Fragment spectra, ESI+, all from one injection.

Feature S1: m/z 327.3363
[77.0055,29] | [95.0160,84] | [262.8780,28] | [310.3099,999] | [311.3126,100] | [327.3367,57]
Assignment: Losses from the precursor: NH3 to 310.3099. C20H43N2O+; most likely C20H42N2O as [M+H]+. No structure assigned. (p = 0.98). tR 2.5 min.
Ranked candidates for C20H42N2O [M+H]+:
- palmitoylputrescine, CCCCCCCCCCCCCCCC(=O)NCCCCN (0.30)
- N-(2-aminoethyl)octadecanamide, CCCCCCCCCCCCCCCCCC(=O)NCCN (0.04)
- something else (0.66)

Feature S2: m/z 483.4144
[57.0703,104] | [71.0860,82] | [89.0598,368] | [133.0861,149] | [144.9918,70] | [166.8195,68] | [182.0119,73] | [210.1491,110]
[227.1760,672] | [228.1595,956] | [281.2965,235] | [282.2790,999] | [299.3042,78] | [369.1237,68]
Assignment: No confident formula. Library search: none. tR 2.7 min.

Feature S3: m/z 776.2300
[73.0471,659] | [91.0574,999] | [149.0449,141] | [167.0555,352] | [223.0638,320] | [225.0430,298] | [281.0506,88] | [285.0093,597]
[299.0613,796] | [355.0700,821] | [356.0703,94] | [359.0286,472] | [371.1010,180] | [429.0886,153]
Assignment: Reads as siloxane background ion. (p = 0.95). tR 2.9 min.

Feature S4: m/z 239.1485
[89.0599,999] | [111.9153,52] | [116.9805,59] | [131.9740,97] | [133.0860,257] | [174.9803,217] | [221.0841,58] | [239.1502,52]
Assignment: [M+H]+ of C10H22O6, probably pentaethylene glycol, OCCOCCOCCOCCOCCO. (p = 0.77). tR 3.1 min.
Ranked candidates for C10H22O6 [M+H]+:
- pentaethylene glycol, OCCOCCOCCOCCOCCO (0.77)
- something else (0.23)

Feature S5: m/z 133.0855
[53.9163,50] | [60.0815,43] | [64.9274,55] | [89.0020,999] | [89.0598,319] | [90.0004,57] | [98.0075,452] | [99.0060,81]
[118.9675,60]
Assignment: Ion formula C6H13O3+; adduct and structure open. Much of the strong signal is not assigned to this ion. tR 3.1 min.

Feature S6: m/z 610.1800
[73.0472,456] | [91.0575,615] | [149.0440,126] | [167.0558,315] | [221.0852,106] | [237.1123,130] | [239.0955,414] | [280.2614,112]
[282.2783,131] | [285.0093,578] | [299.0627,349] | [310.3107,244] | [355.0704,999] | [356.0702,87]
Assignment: Reads as siloxane background ion. (p = 0.95). tR 3.9 min.

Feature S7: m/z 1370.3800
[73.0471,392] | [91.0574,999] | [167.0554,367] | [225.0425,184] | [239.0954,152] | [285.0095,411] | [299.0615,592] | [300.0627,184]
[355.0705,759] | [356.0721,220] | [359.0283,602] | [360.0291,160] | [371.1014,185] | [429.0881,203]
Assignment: Reads as siloxane background ion. (p = 0.95). tR 4.1 min.

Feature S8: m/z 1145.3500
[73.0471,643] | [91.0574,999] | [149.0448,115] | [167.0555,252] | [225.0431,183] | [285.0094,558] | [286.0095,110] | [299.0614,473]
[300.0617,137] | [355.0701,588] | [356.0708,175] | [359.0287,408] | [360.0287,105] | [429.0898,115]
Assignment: Reads as siloxane background ion. (p = 0.95). tR 4.3 min.

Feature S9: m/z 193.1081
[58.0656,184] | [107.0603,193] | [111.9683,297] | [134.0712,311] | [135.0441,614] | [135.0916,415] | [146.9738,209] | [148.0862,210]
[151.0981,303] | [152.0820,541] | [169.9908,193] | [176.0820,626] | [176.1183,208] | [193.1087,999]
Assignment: Losses from the precursor: NH3 to 176.0820, C2H2O to 151.0981, CH3NO to 148.0862. Tentative composition C9H13N4O+. Another ion of the same compound would help confirm this. (p = 0.81). tR 5.9 min.

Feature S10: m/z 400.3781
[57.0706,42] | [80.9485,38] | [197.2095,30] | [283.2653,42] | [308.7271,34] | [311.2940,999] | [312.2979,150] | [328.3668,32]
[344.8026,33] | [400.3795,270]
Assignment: Tentative formulas, best first: C24H50NO3+ (44% of fragment height). Top candidate: [M+H]+ of C24H49NO3. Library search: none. tR 5.9 min.

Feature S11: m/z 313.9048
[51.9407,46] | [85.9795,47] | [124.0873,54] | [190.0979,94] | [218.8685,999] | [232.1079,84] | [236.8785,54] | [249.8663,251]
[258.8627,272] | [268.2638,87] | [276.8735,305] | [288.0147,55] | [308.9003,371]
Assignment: Reads as inorganic or metal-containing ion. (p = 0.80). tR 5.9 min.

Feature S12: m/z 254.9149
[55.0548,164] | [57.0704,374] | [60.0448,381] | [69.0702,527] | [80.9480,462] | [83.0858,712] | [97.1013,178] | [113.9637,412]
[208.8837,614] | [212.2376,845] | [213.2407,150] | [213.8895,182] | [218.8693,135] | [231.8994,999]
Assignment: Reads as inorganic or metal-containing ion. A better scan would help confirm this. (p = 0.65). tR 5.9 min.

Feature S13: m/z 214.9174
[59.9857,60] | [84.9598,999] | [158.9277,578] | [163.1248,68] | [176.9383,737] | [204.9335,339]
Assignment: Reads as inorganic or metal-containing ion. (p = 0.80). tR 6.9 min.

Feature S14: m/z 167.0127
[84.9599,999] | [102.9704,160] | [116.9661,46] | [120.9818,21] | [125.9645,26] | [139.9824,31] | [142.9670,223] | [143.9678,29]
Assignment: Reads as calcium adduct ion (CaC5H7N2O2+). (p = 0.86). tR 9.6 min.

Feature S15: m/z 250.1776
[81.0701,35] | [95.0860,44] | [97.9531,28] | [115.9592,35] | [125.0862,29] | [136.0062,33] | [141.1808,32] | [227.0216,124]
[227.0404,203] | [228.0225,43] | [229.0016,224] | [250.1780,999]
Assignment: Ion formula C13H25NNaO2+; adduct and structure open. Another ion of the same compound would help confirm this. tR 10.3 min.

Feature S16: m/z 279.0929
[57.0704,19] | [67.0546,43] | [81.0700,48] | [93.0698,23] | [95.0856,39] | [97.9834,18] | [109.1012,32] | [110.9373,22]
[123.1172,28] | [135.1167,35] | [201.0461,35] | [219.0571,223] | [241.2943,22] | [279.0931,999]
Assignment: Losses from the precursor: C6H6 to 201.0461. Ion formula C18H16OP+; adduct and structure open. tR 10.3 min.

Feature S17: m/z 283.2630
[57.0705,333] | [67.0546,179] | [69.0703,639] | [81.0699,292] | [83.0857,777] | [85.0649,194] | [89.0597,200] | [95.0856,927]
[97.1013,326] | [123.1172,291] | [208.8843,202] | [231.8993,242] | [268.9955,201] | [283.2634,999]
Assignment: C18H35O2+; most likely C18H34O2 as [M+H]+. No structure assigned. (p = 0.75). tR 10.7 min.

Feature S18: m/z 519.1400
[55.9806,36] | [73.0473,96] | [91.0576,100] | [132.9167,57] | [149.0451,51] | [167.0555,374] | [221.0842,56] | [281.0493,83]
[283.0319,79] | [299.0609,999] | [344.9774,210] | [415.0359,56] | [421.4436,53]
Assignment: Reads as siloxane background ion. (p = 0.95). tR 10.8 min.

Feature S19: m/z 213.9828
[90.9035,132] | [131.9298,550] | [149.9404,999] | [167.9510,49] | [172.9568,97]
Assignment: Reads as inorganic or metal-containing ion. (p = 0.80). tR 11.0 min.

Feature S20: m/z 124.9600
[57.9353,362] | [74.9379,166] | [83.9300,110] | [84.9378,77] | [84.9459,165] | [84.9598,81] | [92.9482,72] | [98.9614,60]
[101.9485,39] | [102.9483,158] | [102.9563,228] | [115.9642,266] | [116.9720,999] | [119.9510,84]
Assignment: Reads as inorganic or metal-containing ion. (p = 0.80). tR 14.1 min.

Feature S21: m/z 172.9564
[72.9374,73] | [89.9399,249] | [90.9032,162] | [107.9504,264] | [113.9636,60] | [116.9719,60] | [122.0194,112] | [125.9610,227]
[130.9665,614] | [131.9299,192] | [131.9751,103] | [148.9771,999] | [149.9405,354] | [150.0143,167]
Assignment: Reads as inorganic or metal-containing ion. (p = 0.80). tR 14.5 min.

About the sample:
Instrument: Q Exactive
Method: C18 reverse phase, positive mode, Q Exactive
Run type: blank
Study: ONR Primary - Stool
Keywords: sleep, GNPS, ONR, Stool, Metabolomics
